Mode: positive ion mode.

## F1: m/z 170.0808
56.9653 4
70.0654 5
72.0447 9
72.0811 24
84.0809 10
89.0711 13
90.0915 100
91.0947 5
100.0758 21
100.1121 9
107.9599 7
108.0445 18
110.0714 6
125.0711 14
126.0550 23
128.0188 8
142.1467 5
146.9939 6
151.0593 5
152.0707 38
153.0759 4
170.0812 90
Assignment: Composition C8H12NO3+; not identified further. Observed at 20 s.

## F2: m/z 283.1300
70.0655 12 C4H8N+
72.0812 2
84.0810 23 C5H10N+
87.0442 2
110.0714 6
116.0707 4
130.0863 9 C6H12NO2+
136.0618 3
136.0759 4 C8H10NO+
152.0569 100 C7H8N2O2+•
156.0768 3
178.0979 5
238.1192 11
283.1331 8
Assignment: Ion formula probably C13H19N2O5+. Confidence 0.68. Observed at 23 s.
Possible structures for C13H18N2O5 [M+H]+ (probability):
  34% 2-amino-6-[(2,3-dihydroxybenzoyl)amino]hexanoic acid, NC(CCCCNC(=O)c1cccc(O)c1O)C(=O)O
  18% 6-amino-2-[(2,3-dihydroxybenzoyl)amino]hexanoic acid, NCCCCC(NC(=O)c1cccc(O)c1O)C(=O)O
  48% not listed

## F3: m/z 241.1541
58.0656 3 C3H8N+
70.0655 5 C4H8N+
84.0810 10 C5H10N+
85.0286 6 C4H5O2+
85.0650 3 C5H9O+
87.0442 2 C4H7O2+
101.0599 3 C5H9O2+
110.0714 3
112.0394 9 C5H6NO2+
116.0708 2 C5H10NO2+
126.0551 6 C6H8NO2+
130.0498 2 C5H8NO3+
130.0864 3 C6H12NO2+
140.0343 12 C6H6NO3+
150.0551 15
152.0706 4 C8H10NO2+
194.0806 3
196.0602 2
196.0961 5 C10H14NO3+
224.0565 2
224.0911 6
241.1547 100 C12H21N2O3+ (precursor)
Assignment: Ion formula probably C12H21N2O3+. Confidence 0.79. Observed at 21 s.

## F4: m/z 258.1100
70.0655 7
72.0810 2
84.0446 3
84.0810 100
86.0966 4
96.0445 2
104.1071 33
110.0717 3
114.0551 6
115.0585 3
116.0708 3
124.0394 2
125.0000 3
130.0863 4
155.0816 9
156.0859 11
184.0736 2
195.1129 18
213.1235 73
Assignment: Fragments with one fitting formula: 114.0551 C5H8NO2+, 104.1071 C5H14NO+, 84.0810 C5H10N+, 70.0655 C4H8N+. Commonly read as 104.1071 (choline), 84.0810 (lysine or pipecolate immonium), though other structures fit. Observed at 20 s.

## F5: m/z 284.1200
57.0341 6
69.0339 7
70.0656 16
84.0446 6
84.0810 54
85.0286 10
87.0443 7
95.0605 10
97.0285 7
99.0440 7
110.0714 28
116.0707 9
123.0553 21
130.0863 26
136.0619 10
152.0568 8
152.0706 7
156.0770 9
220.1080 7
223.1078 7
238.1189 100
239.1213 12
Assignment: Fragments with one fitting formula: 116.0707 C5H10NO2+, 95.0605 C5H7N2+, 87.0443 C4H7O2+, 85.0286 C4H5O2+, 84.0810 C5H10N+, 84.0446 C4H6NO+, 70.0656 C4H8N+, 57.0341 C3H5O+. Commonly read as 84.0810 (lysine or pipecolate immonium), 70.0656 (proline immonium), though other structures fit. Observed at 20 s.

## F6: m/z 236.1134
60.0449 24 C2H6NO+
69.0339 11 C4H5O+
70.0655 52 C4H8N+
72.0812 45 C4H10N+
84.0446 48 C4H6NO+
84.0810 68 C5H10N+
86.0966 41 C5H12N+
96.0445 13 C5H6NO+
98.0601 16 C5H8NO+
110.0714 49
116.0706 18 C5H10NO2+
126.0550 100 C6H8NO2+
129.1024 14
130.0863 21 C6H12NO2+
138.0548 77 C7H8NO2+
144.0657 54 C6H10NO3+
146.0601 72 C9H8NO+
168.0660 20 C8H10NO3+
186.0762 35 C8H12NO4+
190.1439 40
204.0872 24 C8H14NO5+
218.1035 13 C9H16NO5+
Assignment: Tentatively Methyl 2-acetamido-2-deoxy-glucopyranoside, COC1OC(CO)C(O)C(O)C1NC(C)=O or a related isomer (C9H17NO6, [M+H]+). Confidence 0.68. Observed at 23 s.
Possible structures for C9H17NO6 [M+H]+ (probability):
  20% Methyl 2-acetamido-2-deoxy-glucopyranoside, COC1OC(CO)C(O)C(O)C1NC(C)=O
  3% COC1C(O)C(CO)OC(O)C1NC(C)=O
  77% not listed

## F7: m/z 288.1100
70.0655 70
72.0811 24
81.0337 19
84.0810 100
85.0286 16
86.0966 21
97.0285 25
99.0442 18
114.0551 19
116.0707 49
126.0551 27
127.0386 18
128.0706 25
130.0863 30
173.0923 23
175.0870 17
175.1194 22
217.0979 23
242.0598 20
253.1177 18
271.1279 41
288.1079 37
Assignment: Candidate ion formulas, none certain: C11H19N3O4P+ (score 0.43, explains 86%). Fragments with one fitting formula: 116.0707 C5H10NO2+, 114.0551 C5H8NO2+, 86.0966 C5H12N+, 85.0286 C4H5O2+, 84.0810 C5H10N+, 72.0811 C4H10N+, 70.0655 C4H8N+. Commonly read as 86.0966 (leucine or isoleucine immonium), 84.0810 (lysine or pipecolate immonium), 70.0655 (proline immonium), though other structures fit. Observed at 21 s.

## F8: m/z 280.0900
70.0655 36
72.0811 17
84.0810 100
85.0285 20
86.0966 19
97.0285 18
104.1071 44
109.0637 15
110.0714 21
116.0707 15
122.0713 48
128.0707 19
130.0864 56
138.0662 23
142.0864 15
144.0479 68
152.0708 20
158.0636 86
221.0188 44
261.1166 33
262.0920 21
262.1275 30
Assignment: Fragments with one fitting formula: 116.0707 C5H10NO2+, 86.0966 C5H12N+, 85.0285 C4H5O2+, 84.0810 C5H10N+, 72.0811 C4H10N+, 70.0655 C4H8N+. Commonly read as 86.0966 (leucine or isoleucine immonium), 84.0810 (lysine or pipecolate immonium), 70.0655 (proline immonium), though other structures fit. Observed at 18 s.

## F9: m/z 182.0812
69.0339 12 C4H5O+
72.0811 7
72.9374 10
84.0809 16 C5H10N+
85.0285 6 C4H5O2+
86.0602 16 C4H8NO+
87.0442 80 C4H7O2+
96.0444 88 C5H6NO+
113.9638 65
119.0492 16 C8H7O+
123.0441 25 C7H7O2+
131.9743 22
136.0758 70 C8H10NO+
137.0796 7
138.0549 30 C7H8NO2+
141.9587 14
147.0440 13 C9H7O2+
159.0133 40
159.9694 16
164.0704 15 C9H10NO2+
165.0547 31 C9H9O3+
182.0809 100 C9H12NO3+ (precursor)
Assignment: Tentatively Tyrosine, NC(Cc1ccc(O)cc1)C(=O)O (C9H11NO3, [M+H]+). Confidence 0.65. Observed at 19 s.
Possible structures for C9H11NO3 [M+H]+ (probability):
  65% Tyrosine, NC(Cc1ccc(O)cc1)C(=O)O
  35% not listed

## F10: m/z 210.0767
70.0655 9 C4H8N+
72.0447 8 C3H6NO+
72.0811 5
84.0446 8 C4H6NO+
84.0809 18
86.0966 15
87.0442 14 C4H7O2+
96.0445 12 C5H6NO+
110.0715 5
124.0395 16 C6H6NO2+
126.0550 6 C6H8NO2+
127.0392 5 C6H7O3+
130.0865 5
137.0710 12
150.0551 8 C8H8NO2+
164.0708 12 C9H10NO2+
165.0659 5
166.0503 6 C8H8NO3+
175.1194 5
183.0766 18
192.0649 7 C10H10NO3+
210.0764 100 C10H12NO4+ (precursor)
Assignment: Composition C10H12NO4+; not identified further. Confidence 0.97. Observed at 21 s.

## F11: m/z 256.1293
70.0655 4 C4H8N+
83.0606 5 C4H7N2+
84.0810 9 C5H10N+
85.0286 2
86.0602 4 C4H8NO+
97.0761 8 C5H9N2+
99.0918 4 C5H11N2+
109.0762 2
110.0714 2
114.0551 36 C5H8NO2+
115.0584 2
124.0394 4
126.0220 3
126.0550 6 C6H8NO2+
127.0503 5 C5H7N2O2+
127.0867 5 C6H11N2O+
130.0863 3
155.0816 100 C7H11N2O2+
156.0858 8
196.0720 9 C8H10N3O3+
238.0711 2
256.1288 31 C11H18N3O4+ (precursor)
Assignment: Composition C11H18N3O4+; not identified further. A better scan would help confirm this. Confidence 0.94. Observed at 22 s.

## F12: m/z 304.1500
70.0655 8 C4H8N+
84.0810 22 C5H10N+
86.0603 4
102.0550 4 C4H8NO2+
114.0551 30 C5H8NO2+
128.0707 5 C6H10NO2+
130.0865 9 C6H12NO2+
141.1023 9 C7H13N2O+
142.0865 6 C7H12NO2+
147.1129 8 C6H15N2O2+
157.0974 6 C7H13N2O2+
168.1135 4 C8H14N3O+
185.0923 100 C8H13N2O3+
186.0763 13 C8H12NO4+
186.0954 9
196.1086 4 C9H14N3O2+
203.1027 4 C8H15N2O4+
240.1344 6 C11H18N3O3+
244.1738 14
286.1396 39 C12H20N3O5+
287.1432 5
304.1504 10 C12H22N3O6+ (precursor)
Assignment: Likely Nicotianamine, NC(CCNC(CCN1CCC1C(=O)O)C(=O)O)C(=O)O (C12H21N3O6, [M+H]+). Confidence 0.73. Observed at 19 s.
Possible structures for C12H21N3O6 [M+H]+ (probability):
  73% Nicotianamine, NC(CCNC(CCN1CCC1C(=O)O)C(=O)O)C(=O)O
  27% not listed

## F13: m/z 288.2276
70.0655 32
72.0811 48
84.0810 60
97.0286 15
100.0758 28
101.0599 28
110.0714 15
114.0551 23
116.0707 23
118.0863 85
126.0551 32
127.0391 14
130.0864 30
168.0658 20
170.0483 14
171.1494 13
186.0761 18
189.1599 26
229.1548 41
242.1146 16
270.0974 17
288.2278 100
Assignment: Candidate ion formulas, none certain: C14H30N3O3+ (score 0.17, explains 80%). Neutral losses: C3H9N to 229.1548. Fragments with one fitting formula: 118.0863 C5H12NO2+, 116.0707 C5H10NO2+, 114.0551 C5H8NO2+, 84.0810 C5H10N+, 72.0811 C4H10N+, 70.0655 C4H8N+. Commonly read as 84.0810 (lysine or pipecolate immonium), 70.0655 (proline immonium), though other structures fit. Observed at 19 s.

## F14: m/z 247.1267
70.0655 10 C4H8N+
72.0811 36 C4H10N+
84.0446 11 C4H6NO+
84.0810 36 C5H10N+
85.0286 23 C4H5O2+
86.0966 100 C5H12N+
87.0442 7 C4H7O2+
87.0999 7
116.0708 6 C5H10NO2+
126.0551 8 C6H8NO2+
128.0708 7 C6H10NO2+
129.1023 9 C6H13N2O+
130.0501 6 C5H8NO3+
130.0864 15 C6H12NO2+
133.0608 18 C4H9N2O3+
148.0606 9 C5H10NO4+
183.1129 16 C9H15N2O2+
184.0969 6 C9H14NO3+
201.1233 16 C9H17N2O3+
229.1180 11 C10H17N2O4+
230.1387 7
247.1302 13 C10H19N2O5+ (precursor)
Assignment: C10H19N2O5+; most likely C10H18N2O5 as [M+H]+. No structure assigned. Confidence 0.94. Observed at 22 s.
Possible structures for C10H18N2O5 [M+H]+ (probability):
  13% Ile-Asp, CCC(C)C(N)C(=O)NC(CC(=O)O)C(=O)O
  11% Leu-Asp, CC(C)CC(N)C(=O)NC(CC(=O)O)C(=O)O
  7% Asp-Ile, CCC(C)C(NC(=O)C(N)CC(=O)O)C(=O)O
  69% not listed

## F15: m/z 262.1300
60.0813 17 C3H10N+
70.0655 26 C4H8N+
72.0811 19 C4H10N+
74.0604 14 C3H8NO+
84.0446 15 C4H6NO+
84.0810 100 C5H10N+
85.0286 54 C4H5O2+
85.0842 11
86.0966 59 C5H12N+
102.0551 11 C4H8NO2+
110.0714 11
116.0707 15 C5H10NO2+
128.0708 14 C6H10NO2+
129.1023 18
130.0500 16 C5H8NO3+
130.0865 40 C6H12NO2+
147.1129 13
158.0272 16
215.1408 16
244.1174 15 C11H18NO5+
246.0866 12
262.1274 55 C11H20NO6+ (precursor)
Assignment: Ion formula probably C11H20NO6+. Confidence 0.71. Observed at 22 s.

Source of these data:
Organism: Mus musculus
Mass spectrometer: Q Exactive
Preparation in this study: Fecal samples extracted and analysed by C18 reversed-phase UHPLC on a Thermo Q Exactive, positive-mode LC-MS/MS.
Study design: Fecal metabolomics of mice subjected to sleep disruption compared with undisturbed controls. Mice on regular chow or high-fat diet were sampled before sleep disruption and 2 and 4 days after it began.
Material: feces
Treatment: control (no sleep disruption)
Medium: regular chow diet
Strain: C57BL/6N
Method: C18 RP UHPLC, Q Exactive, positive mode
Latitude and longitude as deposited: 42.06 N, 87.67 W
Time: before sleep disruption
Study: ONR MouseStudy
Tags: Sleep Disruption
